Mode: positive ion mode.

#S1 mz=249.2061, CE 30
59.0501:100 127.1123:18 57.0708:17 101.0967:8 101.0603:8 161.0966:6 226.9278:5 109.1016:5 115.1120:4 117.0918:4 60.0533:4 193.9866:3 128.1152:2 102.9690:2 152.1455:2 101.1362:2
Ion C13H29O4+, likely [M+H]+ of C13H28O4; structure open. This ion alone may not settle the call. It comes off at 3.2 min.
Assigned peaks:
127.1123: C8H15O+
115.1120: C7H15O+
109.1016: C8H13+
101.0967: C6H13O+
101.0603: C5H9O2+
59.0501: C3H7O+
57.0708: C4H9+

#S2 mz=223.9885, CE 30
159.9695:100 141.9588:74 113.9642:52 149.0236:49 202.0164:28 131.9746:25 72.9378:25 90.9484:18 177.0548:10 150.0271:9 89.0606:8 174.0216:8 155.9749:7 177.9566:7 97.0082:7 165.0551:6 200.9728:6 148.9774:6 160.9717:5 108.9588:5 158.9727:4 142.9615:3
Likely inorganic or metal-containing ion. The spectrum may be mixed. It comes off at 3.1 min.

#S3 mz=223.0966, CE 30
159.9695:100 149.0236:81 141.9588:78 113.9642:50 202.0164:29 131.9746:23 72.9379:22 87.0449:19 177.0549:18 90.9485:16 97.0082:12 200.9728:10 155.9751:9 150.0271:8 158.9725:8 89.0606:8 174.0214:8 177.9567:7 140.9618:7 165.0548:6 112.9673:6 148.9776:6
Composition C12H15O4+; not identified further. Much of the strong signal is not assigned to this ion. It comes off at 3.4 min.

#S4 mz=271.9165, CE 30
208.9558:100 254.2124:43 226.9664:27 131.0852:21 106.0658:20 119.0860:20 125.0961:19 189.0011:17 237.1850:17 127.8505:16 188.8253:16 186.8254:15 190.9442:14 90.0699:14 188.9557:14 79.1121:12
No confident formula. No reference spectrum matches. It comes off at 3.2 min.

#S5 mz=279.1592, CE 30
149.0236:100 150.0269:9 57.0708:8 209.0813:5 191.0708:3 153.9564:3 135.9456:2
Tentatively Dibutyl phthalate, CCCCOC(=O)c1ccccc1C(=O)OCCCC or a related isomer (C16H22O4, [M+H]+). Class: Benzene and substituted derivatives. It comes off at 3.5 min.
Assigned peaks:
209.0813: C11H13O4+ (loss of C5H10)
149.0236: C8H5O3+
57.0708: C4H9+
Structure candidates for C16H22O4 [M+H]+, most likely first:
Dibutyl phthalate, CCCCOC(=O)c1ccccc1C(=O)OCCCC (0.55)
Diisobutyl phthalate, CC(C)COC(=O)c1ccccc1C(=O)OCC(C)C (0.11)
none of these (0.34)

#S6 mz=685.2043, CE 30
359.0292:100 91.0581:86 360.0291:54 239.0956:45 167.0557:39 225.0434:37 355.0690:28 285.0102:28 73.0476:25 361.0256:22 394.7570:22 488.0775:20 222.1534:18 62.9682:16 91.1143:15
Likely siloxane background ion. It comes off at 2.9 min.

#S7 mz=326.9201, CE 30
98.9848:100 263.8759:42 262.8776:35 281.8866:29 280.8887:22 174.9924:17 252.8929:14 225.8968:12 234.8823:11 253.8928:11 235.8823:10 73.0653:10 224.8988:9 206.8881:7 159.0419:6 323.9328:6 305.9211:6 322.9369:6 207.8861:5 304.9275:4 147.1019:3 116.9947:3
Likely inorganic or metal-containing ion. The spectrum may be mixed. It comes off at 3.0 min.

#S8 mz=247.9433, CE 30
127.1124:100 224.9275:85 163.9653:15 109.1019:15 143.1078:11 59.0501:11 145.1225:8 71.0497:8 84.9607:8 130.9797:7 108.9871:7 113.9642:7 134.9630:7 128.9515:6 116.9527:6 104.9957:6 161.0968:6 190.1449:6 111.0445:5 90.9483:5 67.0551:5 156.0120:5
No confident formula. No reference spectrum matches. It comes off at 3.0 min.

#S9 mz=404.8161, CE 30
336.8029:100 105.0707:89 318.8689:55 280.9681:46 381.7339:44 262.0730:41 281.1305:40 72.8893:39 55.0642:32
Likely inorganic or metal-containing ion. This scan alone may not settle the call. It comes off at 3.1 min.

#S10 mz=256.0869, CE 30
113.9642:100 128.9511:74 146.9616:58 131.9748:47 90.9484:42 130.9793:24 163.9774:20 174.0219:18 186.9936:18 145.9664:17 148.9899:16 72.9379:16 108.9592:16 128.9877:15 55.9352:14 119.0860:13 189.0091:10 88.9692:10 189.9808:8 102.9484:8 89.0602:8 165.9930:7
Likely iron adduct ion: FeC10H20N2O2+. It comes off at 3.4 min.

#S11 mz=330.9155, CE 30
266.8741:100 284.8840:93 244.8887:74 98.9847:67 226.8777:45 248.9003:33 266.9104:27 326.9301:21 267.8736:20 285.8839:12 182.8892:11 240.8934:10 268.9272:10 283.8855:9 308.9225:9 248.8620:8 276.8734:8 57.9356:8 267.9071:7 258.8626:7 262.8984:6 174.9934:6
Likely inorganic or metal-containing ion. It comes off at 3.0 min.

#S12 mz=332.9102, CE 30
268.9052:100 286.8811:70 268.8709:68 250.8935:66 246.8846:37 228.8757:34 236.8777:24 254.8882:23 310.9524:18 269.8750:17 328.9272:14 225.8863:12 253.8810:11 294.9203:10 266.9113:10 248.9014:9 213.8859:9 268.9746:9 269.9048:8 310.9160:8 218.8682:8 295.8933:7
Likely inorganic or metal-containing ion. The spectrum may be mixed. It comes off at 2.9 min.

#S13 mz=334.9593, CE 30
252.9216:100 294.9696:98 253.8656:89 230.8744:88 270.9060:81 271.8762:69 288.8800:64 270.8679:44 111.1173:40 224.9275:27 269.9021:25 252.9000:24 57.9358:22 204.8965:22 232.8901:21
Likely inorganic or metal-containing ion. It comes off at 3.6 min.

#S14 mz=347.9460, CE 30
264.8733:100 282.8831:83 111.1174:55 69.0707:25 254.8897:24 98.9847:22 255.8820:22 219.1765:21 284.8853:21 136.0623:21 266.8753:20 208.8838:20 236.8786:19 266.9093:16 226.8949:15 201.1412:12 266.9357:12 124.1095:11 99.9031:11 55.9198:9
Likely inorganic or metal-containing ion. It comes off at 3.2 min.

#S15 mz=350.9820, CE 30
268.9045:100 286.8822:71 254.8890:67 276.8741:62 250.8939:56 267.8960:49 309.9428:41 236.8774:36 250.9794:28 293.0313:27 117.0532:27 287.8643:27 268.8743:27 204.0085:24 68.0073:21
Likely inorganic or metal-containing ion. It comes off at 3.2 min.

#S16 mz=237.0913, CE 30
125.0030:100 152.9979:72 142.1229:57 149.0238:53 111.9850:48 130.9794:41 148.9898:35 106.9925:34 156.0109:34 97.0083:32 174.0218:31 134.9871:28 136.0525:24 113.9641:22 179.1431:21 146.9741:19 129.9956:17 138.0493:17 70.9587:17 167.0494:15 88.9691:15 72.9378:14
No confident formula. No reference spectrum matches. The spectrum may be mixed. It comes off at 3.1 min.

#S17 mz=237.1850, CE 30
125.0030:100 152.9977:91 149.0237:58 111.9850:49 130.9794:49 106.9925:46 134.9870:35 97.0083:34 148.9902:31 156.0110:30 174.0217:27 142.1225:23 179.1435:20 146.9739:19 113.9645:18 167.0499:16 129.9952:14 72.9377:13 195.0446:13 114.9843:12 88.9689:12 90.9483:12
Tentative composition C15H25O2+. The call may need more than this one scan. Much of the strong signal is not assigned to this ion. The spectrum may be mixed. It comes off at 3.2 min.

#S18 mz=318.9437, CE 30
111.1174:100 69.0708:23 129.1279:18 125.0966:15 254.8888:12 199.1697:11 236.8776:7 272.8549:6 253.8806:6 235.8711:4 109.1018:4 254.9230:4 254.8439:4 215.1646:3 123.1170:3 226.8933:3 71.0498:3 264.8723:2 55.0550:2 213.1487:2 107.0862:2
No confident formula. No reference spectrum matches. The spectrum may be mixed. It comes off at 3.0 min.

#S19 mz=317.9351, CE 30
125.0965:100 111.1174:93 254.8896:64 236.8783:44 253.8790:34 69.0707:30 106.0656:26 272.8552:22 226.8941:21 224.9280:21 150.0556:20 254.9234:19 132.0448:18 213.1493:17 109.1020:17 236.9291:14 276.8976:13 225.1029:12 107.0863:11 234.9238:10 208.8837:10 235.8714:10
No confident formula. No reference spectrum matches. The spectrum may be mixed. It comes off at 3.0 min.

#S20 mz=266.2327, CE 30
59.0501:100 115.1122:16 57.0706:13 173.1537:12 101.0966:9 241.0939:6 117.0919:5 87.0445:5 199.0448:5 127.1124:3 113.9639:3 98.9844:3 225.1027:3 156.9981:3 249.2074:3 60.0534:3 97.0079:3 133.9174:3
Ion C13H32NO4+, likely [M+NH4]+ of C13H28O4; structure open. Class: Organooxygen compounds. This ion alone may not settle the call. It comes off at 3.3 min.
Assigned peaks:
173.1537: C10H21O2+ (loss of C3H11NO2)
117.0919: C6H13O2+
115.1122: C7H15O+
101.0966: C6H13O+
87.0445: C4H7O2+
59.0501: C3H7O+
57.0706: C4H9+

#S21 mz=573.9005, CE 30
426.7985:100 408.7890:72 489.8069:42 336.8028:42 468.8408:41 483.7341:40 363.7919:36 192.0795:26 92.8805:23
Likely inorganic or metal-containing ion. It comes off at 3.3 min.

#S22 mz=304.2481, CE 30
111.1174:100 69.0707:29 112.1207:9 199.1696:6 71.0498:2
Likely 2,2,4-Trimethyl-1,3-pentadienol diisobutyrate, CC(C)C(=O)OCC(C)(C)C(OC(=O)C(C)C)C(C)C (C16H30O4, [M+NH4]+). Class: Carboxylic acids and derivatives. It comes off at 3.1 min.
Assigned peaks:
199.1696: C12H23O2+
111.1174: C8H15+
69.0707: C5H9+
Structure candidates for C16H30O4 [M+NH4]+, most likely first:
2,2,4-Trimethyl-1,3-pentadienol diisobutyrate, CC(C)C(=O)OCC(C)(C)C(OC(=O)C(C)C)C(C)C (0.87)
(3-butanoyloxy-2,2,4-trimethylpentyl) butanoate, CCCC(=O)OCC(C)(C)C(OC(=O)CCC)C(C)C (0.04)
none of these (0.09)

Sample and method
Organism listed for the study: Reticulitermes speratus
MS platform: Q Exactive
This injection: isolate: KF_MT548; organism: Reticulitermes speratus; tissue: King food
Accession: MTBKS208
